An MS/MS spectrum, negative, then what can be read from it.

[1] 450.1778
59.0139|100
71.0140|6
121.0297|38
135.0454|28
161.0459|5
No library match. Formula candidates: C22H28NO9- (score 0.36, explains 100%). Small ions: 161.0459 C6H9O5-, 71.0140 C3H3O2-, 59.0139 C2H3O2-. Collision energy 27.5.

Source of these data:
Species named by the depositors: Prunus persica
MS platform: Q Exactive
Study: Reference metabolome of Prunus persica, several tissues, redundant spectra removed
